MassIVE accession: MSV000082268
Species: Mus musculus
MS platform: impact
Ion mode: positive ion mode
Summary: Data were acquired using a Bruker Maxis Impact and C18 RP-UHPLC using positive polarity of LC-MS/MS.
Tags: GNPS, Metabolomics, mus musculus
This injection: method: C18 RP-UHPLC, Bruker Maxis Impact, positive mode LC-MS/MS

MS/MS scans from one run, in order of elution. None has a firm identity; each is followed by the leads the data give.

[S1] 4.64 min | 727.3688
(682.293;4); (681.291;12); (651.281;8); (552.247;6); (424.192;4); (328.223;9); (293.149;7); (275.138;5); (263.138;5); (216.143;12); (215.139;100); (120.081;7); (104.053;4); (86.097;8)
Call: Small ions: 86.097 C5H12N+.

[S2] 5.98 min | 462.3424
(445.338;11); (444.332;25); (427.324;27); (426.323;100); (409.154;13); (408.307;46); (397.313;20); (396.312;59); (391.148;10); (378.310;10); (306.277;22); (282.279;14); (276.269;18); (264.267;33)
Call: Losses from the precursor: H2O to 444.332, C6H12O6 to 282.279. Candidate ion formulas, none certain: C24H48NO7+ 0.87. Top candidate: [M+H]+ of C24H47NO7. If C24H48NO7+: fragments: 444.332 C24H46NO6+, 426.323 C24H44NO5+, 396.312 C23H42NO4+, 282.279 C18H36NO+.

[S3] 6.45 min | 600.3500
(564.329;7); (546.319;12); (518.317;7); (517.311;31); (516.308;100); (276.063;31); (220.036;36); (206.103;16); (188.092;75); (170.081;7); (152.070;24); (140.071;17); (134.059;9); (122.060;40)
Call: Losses from the precursor: 3 H2O to 546.319. Small ions: 170.081 C8H12NO3+, 152.070 C8H10NO2+, 140.071 C7H10NO2+, 122.060 C7H8NO+.
